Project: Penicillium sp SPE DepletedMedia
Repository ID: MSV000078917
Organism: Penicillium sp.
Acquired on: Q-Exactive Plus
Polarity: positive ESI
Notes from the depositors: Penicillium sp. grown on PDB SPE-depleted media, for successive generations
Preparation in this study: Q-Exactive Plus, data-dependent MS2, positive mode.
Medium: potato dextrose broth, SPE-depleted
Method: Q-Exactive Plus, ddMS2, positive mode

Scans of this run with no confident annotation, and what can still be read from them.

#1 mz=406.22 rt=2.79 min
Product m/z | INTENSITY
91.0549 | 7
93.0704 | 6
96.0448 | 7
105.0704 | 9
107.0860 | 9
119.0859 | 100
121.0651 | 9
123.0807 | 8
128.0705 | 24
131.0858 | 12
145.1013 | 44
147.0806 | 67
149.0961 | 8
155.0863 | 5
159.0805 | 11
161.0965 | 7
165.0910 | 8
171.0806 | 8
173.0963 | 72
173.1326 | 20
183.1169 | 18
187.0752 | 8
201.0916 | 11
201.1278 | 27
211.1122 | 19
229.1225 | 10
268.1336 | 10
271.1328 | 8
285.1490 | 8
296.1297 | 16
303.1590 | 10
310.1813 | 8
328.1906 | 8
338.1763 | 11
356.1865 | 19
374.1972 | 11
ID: Low-mass fragments fit 173.1326 C13H17+, 173.0963 C12H13O+, 171.0806 C12H11O+, 159.0805 C11H11O+, 149.0961 C10H13O+, 147.0806 C10H11O+, 145.1013 C11H13+, 131.0858 C10H11+, 128.0705 C6H10NO2+, 123.0807 C8H11O+, 121.0651 C8H9O+, 119.0859 C9H11+, 107.0860 C8H11+, 105.0704 C8H9+, 96.0448 C5H6NO+, 93.0704 C7H9+, 91.0549 C7H7+.

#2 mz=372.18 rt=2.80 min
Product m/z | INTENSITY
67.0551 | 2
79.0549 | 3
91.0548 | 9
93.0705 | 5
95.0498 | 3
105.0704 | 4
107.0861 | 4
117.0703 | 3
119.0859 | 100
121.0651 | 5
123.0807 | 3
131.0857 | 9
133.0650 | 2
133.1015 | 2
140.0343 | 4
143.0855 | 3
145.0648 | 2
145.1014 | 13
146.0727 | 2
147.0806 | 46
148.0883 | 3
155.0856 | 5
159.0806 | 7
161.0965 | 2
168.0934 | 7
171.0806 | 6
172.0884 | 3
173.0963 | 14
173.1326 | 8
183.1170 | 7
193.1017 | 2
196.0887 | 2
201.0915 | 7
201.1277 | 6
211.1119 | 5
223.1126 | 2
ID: Low-mass fragments fit 173.1326 C13H17+, 173.0963 C12H13O+, 171.0806 C12H11O+, 159.0806 C11H11O+, 155.0856 C12H11+, 147.0806 C10H11O+, 145.1014 C11H13+, 131.0857 C10H11+, 119.0859 C9H11+, 93.0705 C7H9+, 91.0548 C7H7+.

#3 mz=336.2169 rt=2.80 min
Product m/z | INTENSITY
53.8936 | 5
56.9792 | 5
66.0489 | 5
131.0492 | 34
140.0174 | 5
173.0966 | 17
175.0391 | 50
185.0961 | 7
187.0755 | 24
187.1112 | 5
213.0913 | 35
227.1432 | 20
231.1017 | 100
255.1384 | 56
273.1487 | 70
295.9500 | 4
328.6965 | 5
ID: Low-mass fragments fit 131.0492 C9H7O+.

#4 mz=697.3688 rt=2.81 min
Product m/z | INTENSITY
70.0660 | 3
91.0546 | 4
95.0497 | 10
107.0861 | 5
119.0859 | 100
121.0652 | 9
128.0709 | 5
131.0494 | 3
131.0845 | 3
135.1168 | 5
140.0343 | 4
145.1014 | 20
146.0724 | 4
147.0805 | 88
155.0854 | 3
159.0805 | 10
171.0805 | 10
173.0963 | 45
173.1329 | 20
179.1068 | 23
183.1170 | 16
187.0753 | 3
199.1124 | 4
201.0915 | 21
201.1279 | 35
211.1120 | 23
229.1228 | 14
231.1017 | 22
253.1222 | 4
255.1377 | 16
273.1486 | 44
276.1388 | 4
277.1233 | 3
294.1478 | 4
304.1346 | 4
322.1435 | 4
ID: Low-mass fragments fit 173.1329 C13H17+, 173.0963 C12H13O+, 159.0805 C11H11O+, 147.0805 C10H11O+, 145.1014 C11H13+, 121.0652 C8H9O+, 119.0859 C9H11+, 95.0497 C6H7O+.

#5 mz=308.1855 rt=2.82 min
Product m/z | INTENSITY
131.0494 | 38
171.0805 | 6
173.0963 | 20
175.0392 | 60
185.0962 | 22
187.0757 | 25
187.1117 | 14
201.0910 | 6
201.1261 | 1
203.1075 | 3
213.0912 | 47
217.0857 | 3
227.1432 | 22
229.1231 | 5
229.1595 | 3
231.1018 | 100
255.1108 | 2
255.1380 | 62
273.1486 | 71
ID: No confident match or formula.

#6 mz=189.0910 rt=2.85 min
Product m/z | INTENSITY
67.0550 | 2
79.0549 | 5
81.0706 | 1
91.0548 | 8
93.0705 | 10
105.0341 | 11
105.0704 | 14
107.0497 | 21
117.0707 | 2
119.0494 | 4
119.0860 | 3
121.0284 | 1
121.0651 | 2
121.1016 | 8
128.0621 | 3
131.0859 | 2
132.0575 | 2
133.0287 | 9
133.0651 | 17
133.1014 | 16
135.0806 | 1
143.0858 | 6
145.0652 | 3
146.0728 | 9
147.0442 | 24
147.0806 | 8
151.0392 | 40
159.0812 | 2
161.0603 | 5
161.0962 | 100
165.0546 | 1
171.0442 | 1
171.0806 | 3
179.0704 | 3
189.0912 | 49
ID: Low-mass fragments fit 161.0962 C11H13O+, 147.0806 C10H11O+, 143.0858 C11H11+, 133.1014 C10H13+, 107.0497 C7H7O+, 105.0704 C8H9+, 93.0705 C7H9+, 91.0548 C7H7+.

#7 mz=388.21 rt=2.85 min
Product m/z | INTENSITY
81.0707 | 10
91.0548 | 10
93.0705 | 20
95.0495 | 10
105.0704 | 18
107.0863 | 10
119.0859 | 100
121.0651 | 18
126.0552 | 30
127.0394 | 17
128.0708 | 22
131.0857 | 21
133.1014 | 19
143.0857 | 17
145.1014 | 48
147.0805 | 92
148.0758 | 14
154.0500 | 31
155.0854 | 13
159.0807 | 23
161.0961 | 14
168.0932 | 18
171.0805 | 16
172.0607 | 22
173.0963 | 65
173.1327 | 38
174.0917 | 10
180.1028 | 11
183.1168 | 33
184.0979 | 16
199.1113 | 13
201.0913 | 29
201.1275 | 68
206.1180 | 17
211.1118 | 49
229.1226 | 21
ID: Low-mass fragments fit 173.1327 C13H17+, 154.0500 C7H8NO3+, 148.0758 C9H10NO+, 147.0805 C10H11O+, 145.1014 C11H13+, 143.0857 C11H11+, 133.1014 C10H13+, 131.0857 C10H11+, 128.0708 C6H10NO2+, 127.0394 C6H7O3+, 126.0552 C6H8NO2+, 121.0651 C8H9O+, 119.0859 C9H11+, 107.0863 C8H11+, 105.0704 C8H9+, 95.0495 C6H7O+, 93.0705 C7H9+, 91.0548 C7H7+.

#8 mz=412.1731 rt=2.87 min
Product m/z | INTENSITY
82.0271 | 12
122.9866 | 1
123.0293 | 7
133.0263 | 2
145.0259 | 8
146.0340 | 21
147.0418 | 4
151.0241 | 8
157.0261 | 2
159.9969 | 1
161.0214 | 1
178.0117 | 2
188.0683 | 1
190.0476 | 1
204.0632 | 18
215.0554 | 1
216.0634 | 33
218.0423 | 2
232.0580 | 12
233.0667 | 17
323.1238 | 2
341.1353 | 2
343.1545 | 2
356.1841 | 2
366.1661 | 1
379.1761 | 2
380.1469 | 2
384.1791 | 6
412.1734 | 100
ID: No annotation.

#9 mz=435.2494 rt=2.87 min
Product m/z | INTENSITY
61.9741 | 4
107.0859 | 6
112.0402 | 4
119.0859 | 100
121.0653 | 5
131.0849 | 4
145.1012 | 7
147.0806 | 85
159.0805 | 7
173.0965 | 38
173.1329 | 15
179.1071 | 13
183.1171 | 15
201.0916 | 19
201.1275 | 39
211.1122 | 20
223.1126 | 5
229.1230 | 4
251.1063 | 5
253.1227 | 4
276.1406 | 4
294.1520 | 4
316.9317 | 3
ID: Low-mass fragments fit 173.1329 C13H17+, 159.0805 C11H11O+, 147.0806 C10H11O+, 145.1012 C11H13+, 121.0653 C8H9O+, 119.0859 C9H11+, 107.0859 C8H11+.

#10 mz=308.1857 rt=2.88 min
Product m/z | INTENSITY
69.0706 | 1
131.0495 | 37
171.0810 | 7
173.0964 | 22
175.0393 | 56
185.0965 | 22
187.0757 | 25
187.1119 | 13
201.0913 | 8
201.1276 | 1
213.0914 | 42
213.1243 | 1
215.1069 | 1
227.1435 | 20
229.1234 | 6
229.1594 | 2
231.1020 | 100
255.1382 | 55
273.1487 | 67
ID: No annotation.

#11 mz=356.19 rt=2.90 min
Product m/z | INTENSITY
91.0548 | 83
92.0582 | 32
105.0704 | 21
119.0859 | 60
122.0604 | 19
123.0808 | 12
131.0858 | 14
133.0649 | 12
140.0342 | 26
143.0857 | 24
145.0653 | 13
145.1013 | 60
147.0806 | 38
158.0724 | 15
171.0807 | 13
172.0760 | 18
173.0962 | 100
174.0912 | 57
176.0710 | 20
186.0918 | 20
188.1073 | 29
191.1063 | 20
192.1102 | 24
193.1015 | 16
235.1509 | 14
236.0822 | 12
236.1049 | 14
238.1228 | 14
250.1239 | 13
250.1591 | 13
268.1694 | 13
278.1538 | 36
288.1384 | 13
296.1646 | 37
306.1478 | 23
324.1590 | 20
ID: Low-mass fragments fit 147.0806 C10H11O+, 145.1013 C11H13+, 143.0857 C11H11+, 140.0342 C6H6NO3+, 133.0649 C9H9O+, 131.0858 C10H11+, 123.0808 C8H11O+, 122.0604 C7H8NO+, 119.0859 C9H11+, 105.0704 C8H9+, 91.0548 C7H7+.

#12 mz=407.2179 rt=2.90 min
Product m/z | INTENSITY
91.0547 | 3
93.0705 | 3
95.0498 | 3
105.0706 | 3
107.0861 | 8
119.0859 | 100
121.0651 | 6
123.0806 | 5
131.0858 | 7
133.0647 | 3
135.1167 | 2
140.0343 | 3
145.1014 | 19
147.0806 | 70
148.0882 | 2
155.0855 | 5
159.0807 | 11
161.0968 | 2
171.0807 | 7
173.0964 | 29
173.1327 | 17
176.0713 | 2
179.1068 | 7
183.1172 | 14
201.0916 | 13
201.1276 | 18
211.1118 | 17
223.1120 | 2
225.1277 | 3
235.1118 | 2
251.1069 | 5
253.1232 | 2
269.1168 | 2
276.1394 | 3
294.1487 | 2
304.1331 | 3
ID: Low-mass fragments fit 173.1327 C13H17+, 159.0807 C11H11O+, 147.0806 C10H11O+, 145.1014 C11H13+, 131.0858 C10H11+, 123.0806 C8H11O+, 121.0651 C8H9O+, 119.0859 C9H11+, 107.0861 C8H11+.

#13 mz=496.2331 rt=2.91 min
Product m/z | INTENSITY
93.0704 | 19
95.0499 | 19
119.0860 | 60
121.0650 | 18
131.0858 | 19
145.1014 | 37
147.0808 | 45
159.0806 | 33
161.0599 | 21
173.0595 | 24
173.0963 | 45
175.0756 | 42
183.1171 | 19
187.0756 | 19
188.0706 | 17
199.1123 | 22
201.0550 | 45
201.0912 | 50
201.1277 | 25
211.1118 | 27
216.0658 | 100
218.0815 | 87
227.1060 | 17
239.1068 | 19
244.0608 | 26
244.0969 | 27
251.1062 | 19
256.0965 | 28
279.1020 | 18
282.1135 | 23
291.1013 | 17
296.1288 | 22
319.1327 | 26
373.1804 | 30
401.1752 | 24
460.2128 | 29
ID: Low-mass fragments fit 173.0963 C12H13O+, 159.0806 C11H11O+, 145.1014 C11H13+, 131.0858 C10H11+, 121.0650 C8H9O+, 119.0860 C9H11+, 95.0499 C6H7O+, 93.0704 C7H9+.

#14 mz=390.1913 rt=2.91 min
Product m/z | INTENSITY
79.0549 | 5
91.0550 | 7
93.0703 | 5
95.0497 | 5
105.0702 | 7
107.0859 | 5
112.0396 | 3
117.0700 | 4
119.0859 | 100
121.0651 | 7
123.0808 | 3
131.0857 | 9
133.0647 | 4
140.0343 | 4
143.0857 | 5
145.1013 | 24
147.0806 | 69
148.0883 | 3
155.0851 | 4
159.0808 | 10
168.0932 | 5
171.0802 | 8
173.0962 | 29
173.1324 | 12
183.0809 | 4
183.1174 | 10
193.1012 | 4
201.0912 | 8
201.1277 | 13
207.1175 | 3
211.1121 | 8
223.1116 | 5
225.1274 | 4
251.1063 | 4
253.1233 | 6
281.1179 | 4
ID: Low-mass fragments fit 173.0962 C12H13O+, 147.0806 C10H11O+, 145.1013 C11H13+, 131.0857 C10H11+, 121.0651 C8H9O+, 119.0859 C9H11+, 105.0702 C8H9+, 93.0703 C7H9+, 91.0550 C7H7+.

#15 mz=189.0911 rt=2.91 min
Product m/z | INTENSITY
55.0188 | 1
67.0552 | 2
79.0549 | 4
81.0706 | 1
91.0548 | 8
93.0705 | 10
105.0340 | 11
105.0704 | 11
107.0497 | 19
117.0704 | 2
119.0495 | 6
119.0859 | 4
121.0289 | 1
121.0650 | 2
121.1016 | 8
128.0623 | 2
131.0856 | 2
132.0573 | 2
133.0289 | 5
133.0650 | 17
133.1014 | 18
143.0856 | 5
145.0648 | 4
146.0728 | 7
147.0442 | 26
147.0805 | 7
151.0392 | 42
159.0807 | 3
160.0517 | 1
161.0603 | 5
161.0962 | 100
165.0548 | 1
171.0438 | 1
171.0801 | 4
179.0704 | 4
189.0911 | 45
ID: Low-mass fragments fit 161.0962 C11H13O+, 147.0805 C10H11O+, 133.1014 C10H13+, 107.0497 C7H7O+, 105.0704 C8H9+, 93.0705 C7H9+, 91.0548 C7H7+.
